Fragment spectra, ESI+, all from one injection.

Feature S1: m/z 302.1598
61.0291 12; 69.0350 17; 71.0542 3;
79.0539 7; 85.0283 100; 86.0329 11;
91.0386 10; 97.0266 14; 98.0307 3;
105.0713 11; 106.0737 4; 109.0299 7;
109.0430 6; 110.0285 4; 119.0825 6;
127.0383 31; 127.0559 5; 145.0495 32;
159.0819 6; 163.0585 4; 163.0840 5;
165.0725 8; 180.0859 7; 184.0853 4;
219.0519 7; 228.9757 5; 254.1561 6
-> Likely Phenylethyl 2-Glucoside, OCC1OC(OCCc2ccccc2)C(O)C(O)C1O or a close isomer (C14H20O6, [M+NH4]+). Likely class: Organooxygen compounds. (p = 0.88). RT 6.4 min.
Ranked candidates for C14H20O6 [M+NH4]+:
- Phenylethyl 2-Glucoside, OCC1OC(OCCc2ccccc2)C(O)C(O)C1O: 0.88
- something else: 0.12
Peak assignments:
- 61.0291 = C2H5O2+
- 79.0539 = C6H7+
- 85.0283 = C4H5O2+
- 91.0386 = C3H7O3+
- 127.0383 = C6H7O3+
- 145.0495 = C6H9O4+
- 163.0585 = C6H11O5+
- 180.0859 = C6H14NO5+

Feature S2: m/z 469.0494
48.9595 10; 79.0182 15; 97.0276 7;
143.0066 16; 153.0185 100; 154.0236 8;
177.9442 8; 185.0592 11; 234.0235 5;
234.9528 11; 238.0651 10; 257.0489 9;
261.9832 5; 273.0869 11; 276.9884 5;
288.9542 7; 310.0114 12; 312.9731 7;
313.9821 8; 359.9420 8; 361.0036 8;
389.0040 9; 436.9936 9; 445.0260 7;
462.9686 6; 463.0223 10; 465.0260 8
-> Low-mass fragments fit 79.0182 C5H3O+. Tentative formulas, best first: C11H20N4NaO11P2+ 0.11. RT 6.7 min.

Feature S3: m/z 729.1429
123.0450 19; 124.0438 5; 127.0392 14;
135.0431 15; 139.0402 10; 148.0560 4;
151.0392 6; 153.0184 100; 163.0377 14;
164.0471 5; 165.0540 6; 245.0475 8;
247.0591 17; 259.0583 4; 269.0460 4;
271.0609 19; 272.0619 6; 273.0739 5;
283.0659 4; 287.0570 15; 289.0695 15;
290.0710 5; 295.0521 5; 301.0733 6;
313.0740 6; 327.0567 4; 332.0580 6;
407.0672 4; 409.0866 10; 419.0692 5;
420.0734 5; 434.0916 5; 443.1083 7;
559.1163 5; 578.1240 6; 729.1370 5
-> Likely formula C37H28O16 ([M+H]+, ion C37H29O16+). (p = 0.77). RT 6.8 min.
Peak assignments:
- 123.0450 = C7H7O2+
- 127.0392 = C6H7O3+
- 135.0431 = C8H7O2+
- 151.0392 = C8H7O3+
- 153.0184 = C7H5O4+
- 163.0377 = C9H7O3+
- 165.0540 = C9H9O3+
- 247.0591 = C13H11O5+
- 259.0583 = C14H11O5+
- 269.0460 = C15H9O5+
- 271.0609 = C15H11O5+
- 273.0739 = C15H13O5+
- 283.0659 = C9H15O10+
- 289.0695 = C15H13O6+
- 327.0567 = C10H15O12+
- 443.1083 = C26H19O7+
- 729.1370 = C37H29O16+ (precursor)

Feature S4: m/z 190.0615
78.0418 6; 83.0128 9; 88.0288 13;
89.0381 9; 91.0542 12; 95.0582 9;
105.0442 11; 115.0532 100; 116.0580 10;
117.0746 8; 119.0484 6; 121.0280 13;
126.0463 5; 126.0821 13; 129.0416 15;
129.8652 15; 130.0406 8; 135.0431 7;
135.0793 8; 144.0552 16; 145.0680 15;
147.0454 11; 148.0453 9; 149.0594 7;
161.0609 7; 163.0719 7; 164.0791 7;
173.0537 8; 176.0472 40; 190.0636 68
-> Neutral losses: CH2O2 to 144.0552. Low-mass fragments fit 105.0442 C6H5N2+, 91.0542 C7H7+, 89.0381 C7H5+, 83.0128 C4H3O2+. RT 7.2 min.

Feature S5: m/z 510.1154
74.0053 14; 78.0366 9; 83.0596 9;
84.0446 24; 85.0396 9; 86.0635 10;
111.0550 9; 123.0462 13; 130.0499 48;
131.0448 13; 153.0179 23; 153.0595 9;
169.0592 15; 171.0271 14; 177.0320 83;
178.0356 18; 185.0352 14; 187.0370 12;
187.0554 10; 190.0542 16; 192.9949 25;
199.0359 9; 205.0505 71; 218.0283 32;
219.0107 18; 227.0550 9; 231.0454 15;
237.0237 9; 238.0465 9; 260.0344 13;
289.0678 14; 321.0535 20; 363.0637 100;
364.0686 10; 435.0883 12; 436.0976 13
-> Low-mass fragments fit 130.0499 C5H8NO3+, 111.0550 C5H7N2O+, 85.0396 C3H5N2O+, 84.0446 C4H6NO+. Commonly read as 84.0446 (glutamate or glutamine fragment), though other structures fit. RT 7.5 min.

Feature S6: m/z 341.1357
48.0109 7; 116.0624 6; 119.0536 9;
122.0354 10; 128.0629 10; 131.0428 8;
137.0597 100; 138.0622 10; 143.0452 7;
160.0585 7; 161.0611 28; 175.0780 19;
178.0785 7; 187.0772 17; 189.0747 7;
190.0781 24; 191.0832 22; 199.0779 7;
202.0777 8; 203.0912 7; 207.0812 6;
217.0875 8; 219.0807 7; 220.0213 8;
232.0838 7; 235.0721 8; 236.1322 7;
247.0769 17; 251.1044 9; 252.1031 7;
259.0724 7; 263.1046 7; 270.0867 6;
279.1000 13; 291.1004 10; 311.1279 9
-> Ion formula probably C20H21O5+. (p = 0.63). RT 7.6 min.
Ranked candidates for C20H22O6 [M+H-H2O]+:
- Deoxypumilin, C=C1C(=O)OC2C3C(C)=CC(=O)C3=C(C)C(OC(=O)C(C)=CC)C(O)C12: 0.10
- something else: 0.90
Peak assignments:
- 137.0597 = C8H9O2+
- 189.0747 = C8H13O5+
- 203.0912 = C9H15O5+
- 207.0812 = C15H11O+
- 219.0807 = C16H11O+
- 247.0769 = C17H11O2+ (loss of C3H10O3)
- 251.1044 = C17H15O2+ (loss of C3H6O3)
- 263.1046 = C18H15O2+ (loss of C2H6O3)
- 279.1000 = C18H15O3+ (loss of C2H6O2)
- 291.1004 = C19H15O3+ (loss of CH6O2)
- 311.1279 = C19H19O4+ (loss of CH2O)

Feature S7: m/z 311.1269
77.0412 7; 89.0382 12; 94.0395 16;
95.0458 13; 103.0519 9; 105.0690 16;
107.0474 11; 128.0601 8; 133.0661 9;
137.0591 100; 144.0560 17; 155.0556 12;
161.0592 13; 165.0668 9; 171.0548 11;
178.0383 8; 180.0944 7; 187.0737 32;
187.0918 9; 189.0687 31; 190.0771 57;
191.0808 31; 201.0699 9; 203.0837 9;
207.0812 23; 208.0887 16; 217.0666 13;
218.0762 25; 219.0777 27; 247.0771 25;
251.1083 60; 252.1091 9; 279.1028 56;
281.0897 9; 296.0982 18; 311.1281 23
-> Likely formula C19H18O4 ([M+H]+, ion C19H19O4+). This scan alone may not settle the call. (p = 0.76). RT 7.7 min.
Ranked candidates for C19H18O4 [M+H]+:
- dimethyl 3,3-diphenylcyclopropane-1,2-dicarboxylate, COC(=O)C1C(C(=O)OC)C1(c1ccccc1)c1ccccc1: 0.11
- COc1ccc(C=C2C(=O)CCc3c(OC)cccc32)cc1O: 0.04
- COc1ccc2c(c1)CCC(=Cc1ccc(O)c(OC)c1)C2=O: 0.03
- something else: 0.82
Peak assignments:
- 89.0382 = C7H5+
- 105.0690 = C8H9+
- 137.0591 = C8H9O2+
- 161.0592 = C10H9O2+
- 187.0737 = C12H11O2+
- 189.0687 = C15H9+
- 201.0699 = C16H9+
- 203.0837 = C16H11+
- 207.0812 = C15H11O+
- 279.1028 = C18H15O3+ (loss of CH4O)
- 311.1281 = C19H19O4+ (precursor)

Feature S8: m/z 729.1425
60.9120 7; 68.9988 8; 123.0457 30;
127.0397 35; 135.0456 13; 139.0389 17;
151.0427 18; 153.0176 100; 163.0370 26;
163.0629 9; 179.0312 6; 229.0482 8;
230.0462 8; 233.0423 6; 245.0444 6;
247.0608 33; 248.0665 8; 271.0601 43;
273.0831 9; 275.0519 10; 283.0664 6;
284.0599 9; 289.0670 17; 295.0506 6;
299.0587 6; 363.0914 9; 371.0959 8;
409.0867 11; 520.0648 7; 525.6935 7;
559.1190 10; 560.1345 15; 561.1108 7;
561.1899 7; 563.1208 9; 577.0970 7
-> Ion formula probably C37H29O16+. (p = 0.67). RT 7.7 min.
Peak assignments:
- 127.0397 = C6H7O3+
- 139.0389 = C7H7O3+
- 153.0176 = C7H5O4+
- 229.0482 = C13H9O4+
- 233.0423 = C12H9O5+
- 245.0444 = C13H9O5+
- 247.0608 = C13H11O5+
- 271.0601 = C15H11O5+
- 283.0664 = C9H15O10+
- 299.0587 = C9H15O11+
- 559.1190 = C30H23O11+
- 563.1208 = C29H23O12+
- 577.0970 = C29H21O13+

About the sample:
Sample origin: Nepenthes x ventrata
Instrument: Bruker Daltonics maXis series
Extract: polar (methanol buffer)
Material: pitcher tissue
Method: concentrated injection, positive mode
Time: 72 h
Treatment: fed Drosophila melanogaster
Dataset: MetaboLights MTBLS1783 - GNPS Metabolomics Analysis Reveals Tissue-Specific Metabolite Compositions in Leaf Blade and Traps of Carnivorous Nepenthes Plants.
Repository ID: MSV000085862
